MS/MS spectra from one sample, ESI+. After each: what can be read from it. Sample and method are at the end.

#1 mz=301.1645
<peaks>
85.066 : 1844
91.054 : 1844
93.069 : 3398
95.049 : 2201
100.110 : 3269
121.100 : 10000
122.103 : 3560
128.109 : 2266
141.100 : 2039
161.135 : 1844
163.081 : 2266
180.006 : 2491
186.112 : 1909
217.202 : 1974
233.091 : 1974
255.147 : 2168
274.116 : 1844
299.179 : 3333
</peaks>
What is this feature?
Neutral losses: C6H12O6 to 121.100. By mass alone: 128.109 C7H14NO+, 85.066 C5H9O+. No formula scored well. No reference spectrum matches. tR 4.7 min.

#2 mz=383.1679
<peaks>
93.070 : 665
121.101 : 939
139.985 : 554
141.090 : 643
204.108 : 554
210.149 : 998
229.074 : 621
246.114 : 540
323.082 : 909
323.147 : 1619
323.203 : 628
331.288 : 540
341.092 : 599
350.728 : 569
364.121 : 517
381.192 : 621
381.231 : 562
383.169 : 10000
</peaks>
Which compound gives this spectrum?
Neutral losses: C2H4O2 to 323.147. By mass alone: 93.070 C7H9+. No formula scored well. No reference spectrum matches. tR 4.7 min.

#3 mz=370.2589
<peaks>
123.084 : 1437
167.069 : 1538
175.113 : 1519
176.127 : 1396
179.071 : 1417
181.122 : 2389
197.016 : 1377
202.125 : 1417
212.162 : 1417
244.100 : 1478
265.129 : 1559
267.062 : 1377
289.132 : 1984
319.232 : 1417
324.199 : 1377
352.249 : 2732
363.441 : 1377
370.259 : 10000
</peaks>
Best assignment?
Ion formula probably C20H36NO5+. Some main peaks are unassigned, so the spectrum may be mixed. tR 4.7 min.

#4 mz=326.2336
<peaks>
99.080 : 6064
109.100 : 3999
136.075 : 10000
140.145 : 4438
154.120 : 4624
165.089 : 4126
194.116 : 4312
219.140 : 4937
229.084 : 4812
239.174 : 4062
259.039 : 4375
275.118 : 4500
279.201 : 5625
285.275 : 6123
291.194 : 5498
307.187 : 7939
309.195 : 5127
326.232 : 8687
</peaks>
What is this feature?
Ion formula probably C18H32NO4+. Some main peaks are unassigned, so the spectrum may be mixed. tR 4.8 min.

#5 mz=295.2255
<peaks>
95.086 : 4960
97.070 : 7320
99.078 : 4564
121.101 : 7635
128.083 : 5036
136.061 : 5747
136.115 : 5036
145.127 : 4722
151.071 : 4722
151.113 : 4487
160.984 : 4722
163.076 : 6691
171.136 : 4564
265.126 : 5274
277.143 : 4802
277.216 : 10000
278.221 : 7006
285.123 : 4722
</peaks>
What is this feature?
Composition C18H31O3+; not identified further. A better scan would help confirm this. Some main peaks are unassigned, so the spectrum may be mixed. tR 4.8 min.

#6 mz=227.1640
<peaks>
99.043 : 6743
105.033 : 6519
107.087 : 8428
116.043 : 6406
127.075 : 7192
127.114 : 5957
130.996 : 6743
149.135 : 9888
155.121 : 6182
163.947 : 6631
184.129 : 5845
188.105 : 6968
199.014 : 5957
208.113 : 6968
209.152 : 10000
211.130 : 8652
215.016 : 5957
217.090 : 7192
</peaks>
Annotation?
Ion formula probably C13H23O3+. Some main peaks are unassigned, so the spectrum may be mixed. tR 4.8 min.

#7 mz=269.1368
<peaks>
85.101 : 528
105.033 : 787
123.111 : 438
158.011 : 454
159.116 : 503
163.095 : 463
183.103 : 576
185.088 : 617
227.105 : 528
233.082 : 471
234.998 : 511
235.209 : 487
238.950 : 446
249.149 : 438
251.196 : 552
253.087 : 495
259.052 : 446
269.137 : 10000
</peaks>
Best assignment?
Composition C12H22NaO5+; not identified further. Another ion of the same compound would help confirm this. tR 4.9 min.

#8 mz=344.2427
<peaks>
105.033 : 3308 C7H5O+
119.076 : 1183
132.177 : 1213
136.131 : 1093
147.112 : 1063
163.076 : 10000 C10H11O2+
164.076 : 1707
224.101 : 1063
227.174 : 1183
249.127 : 1093
255.179 : 1602
263.208 : 3293
273.186 : 1482 C18H25O2+ (H9NO3 lost)
291.194 : 2201 C18H27O3+ (2 H2O + NH3 lost)
292.202 : 1886
309.207 : 5586 C18H29O4+ (H2O + NH3 lost)
327.220 : 1138
337.657 : 1078
</peaks>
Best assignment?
Ion formula probably C18H34NO5+. Estimated probability 0.54. tR 4.9 min.

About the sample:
Species: Homo sapiens
MS platform: maXis (Bruker Daltonics maXis series)
Study design: Human stool samples were profiled to compare high and low biomass swab and extraction approaches by LC-MS/MS. Runs include a dilution series of a stool sample and plate-based swab extractions.
Preparation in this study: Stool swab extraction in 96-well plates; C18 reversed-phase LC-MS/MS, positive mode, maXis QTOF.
Sample: material: human stool
Title: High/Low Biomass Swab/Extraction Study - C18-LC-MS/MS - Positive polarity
Keywords: HighBiomass, LowBiomass
Repository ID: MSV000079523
